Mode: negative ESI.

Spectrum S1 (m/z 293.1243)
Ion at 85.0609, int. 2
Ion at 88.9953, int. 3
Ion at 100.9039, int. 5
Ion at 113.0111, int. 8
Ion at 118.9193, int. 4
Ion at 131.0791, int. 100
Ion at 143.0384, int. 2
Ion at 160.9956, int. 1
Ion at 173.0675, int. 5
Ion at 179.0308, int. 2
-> The ion is C12H21O8-. A better scan would help confirm this. Much of the strong signal is not assigned to this ion. tR 36.5 min. CE 35.

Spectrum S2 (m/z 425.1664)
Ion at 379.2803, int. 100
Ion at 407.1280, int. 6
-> The ion is C17H29O12-. This ion alone may not settle the call. Much of the strong signal is not assigned to this ion. tR 36.6 min. CE 35.

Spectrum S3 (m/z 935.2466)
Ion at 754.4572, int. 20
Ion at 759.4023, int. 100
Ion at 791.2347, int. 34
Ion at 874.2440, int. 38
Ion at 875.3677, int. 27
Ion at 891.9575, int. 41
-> Ion formula probably C42H47O24-. A better scan would help confirm this. Much of the strong signal is not assigned to this ion. tR 37.0 min. CE 35.

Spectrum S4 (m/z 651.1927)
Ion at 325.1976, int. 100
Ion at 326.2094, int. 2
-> Ion formula probably C30H35O16-. Confidence 0.85. tR 37.0 min. CE 35.
Assigned peaks: 325.1976: C25H25-

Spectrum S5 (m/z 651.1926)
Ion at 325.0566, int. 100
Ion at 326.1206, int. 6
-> Ion formula probably C30H35O16-. A better scan would help confirm this. Confidence 0.87. tR 37.0 min. CE 35.
Assigned peaks: 325.0566: C14H13O9-

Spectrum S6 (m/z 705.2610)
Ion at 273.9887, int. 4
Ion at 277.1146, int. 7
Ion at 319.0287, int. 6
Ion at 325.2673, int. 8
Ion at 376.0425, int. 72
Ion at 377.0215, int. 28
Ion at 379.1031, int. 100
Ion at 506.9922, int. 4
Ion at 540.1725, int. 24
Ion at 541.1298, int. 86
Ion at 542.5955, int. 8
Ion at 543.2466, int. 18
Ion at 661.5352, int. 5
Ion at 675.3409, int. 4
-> Formula candidates: C35H40F3N2O10- (83% of fragment height). Top candidate: [M-H]- of C35H41F3N2O10. If C35H40F3N2O10-: main product ions: 541.1298 C28H23F2O9-, 319.0287 C9H10F3O9-. tR 37.1 min. CE 35.

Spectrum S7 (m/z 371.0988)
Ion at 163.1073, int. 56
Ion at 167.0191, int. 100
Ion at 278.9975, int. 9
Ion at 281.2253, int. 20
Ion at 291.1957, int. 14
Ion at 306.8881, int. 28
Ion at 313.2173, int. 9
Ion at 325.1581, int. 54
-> Ion formula probably C16H19O10-. Much of the strong signal is not assigned to this ion. tR 37.2 min. CE 35.

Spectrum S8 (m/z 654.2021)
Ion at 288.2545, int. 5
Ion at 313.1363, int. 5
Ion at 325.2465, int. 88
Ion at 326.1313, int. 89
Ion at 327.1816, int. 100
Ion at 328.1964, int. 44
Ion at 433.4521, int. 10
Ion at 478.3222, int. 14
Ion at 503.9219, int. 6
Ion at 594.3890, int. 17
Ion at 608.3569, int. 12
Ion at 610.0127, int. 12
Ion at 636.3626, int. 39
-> No annotation. tR 37.2 min. CE 35.

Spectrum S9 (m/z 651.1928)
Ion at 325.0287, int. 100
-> The ion is C30H35O16-. A better scan would help confirm this. Confidence 0.94. tR 37.3 min. CE 35.

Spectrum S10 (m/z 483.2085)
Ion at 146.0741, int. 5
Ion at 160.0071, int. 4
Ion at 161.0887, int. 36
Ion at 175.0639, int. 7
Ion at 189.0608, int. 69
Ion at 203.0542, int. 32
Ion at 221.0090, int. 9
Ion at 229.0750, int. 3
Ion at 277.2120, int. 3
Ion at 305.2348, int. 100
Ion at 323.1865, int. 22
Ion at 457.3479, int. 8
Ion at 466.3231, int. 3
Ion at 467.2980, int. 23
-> The ion is C20H35O13-. A better scan would help confirm this. tR 37.4 min. CE 35.

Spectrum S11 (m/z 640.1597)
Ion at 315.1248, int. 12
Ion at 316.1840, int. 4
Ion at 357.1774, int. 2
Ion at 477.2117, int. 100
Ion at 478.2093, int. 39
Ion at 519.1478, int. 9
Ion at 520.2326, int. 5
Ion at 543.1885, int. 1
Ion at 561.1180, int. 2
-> The ion is C28H31O17-. The selected precursor is its M+1 isotope peak. tR 37.4 min. CE 35.

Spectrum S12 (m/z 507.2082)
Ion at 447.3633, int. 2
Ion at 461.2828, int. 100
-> The ion is C22H35O13-. A better scan would help confirm this. Much of the strong signal is not assigned to this ion. tR 37.5 min. CE 35.

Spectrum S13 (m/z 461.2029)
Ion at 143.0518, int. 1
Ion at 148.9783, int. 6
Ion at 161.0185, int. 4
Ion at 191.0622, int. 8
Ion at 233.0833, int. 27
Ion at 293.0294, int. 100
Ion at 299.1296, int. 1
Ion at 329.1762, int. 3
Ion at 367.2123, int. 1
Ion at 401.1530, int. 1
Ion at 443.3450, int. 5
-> Ion formula probably C21H33O11-. A better scan would help confirm this. Much of the strong signal is not assigned to this ion. tR 37.5 min. CE 35.

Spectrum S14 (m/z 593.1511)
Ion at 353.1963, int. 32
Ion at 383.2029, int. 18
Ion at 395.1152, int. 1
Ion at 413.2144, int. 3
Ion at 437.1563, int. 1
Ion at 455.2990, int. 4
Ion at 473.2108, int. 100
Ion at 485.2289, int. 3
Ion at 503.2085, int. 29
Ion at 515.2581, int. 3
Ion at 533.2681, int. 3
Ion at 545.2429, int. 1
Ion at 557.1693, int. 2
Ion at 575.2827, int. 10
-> The ion is C27H29O15-. A better scan would help confirm this. Much of the strong signal is not assigned to this ion. tR 37.6 min. CE 35.

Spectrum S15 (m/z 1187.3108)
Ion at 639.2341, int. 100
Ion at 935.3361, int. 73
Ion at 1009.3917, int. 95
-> Ion formula probably C54H59O30-. Much of the strong signal is not assigned to this ion. tR 37.6 min. CE 35.

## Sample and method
Listed for the study as a whole: Petroselinum crispum, blank sample
Mass spectrometer: LTQ-FT (Thermo Fisher Scientific)
This injection: tissue: shoot; treatment: greenhouse grown, 34S labeled; cultivar: Paramount
Project: LC-MS analysis of parsley
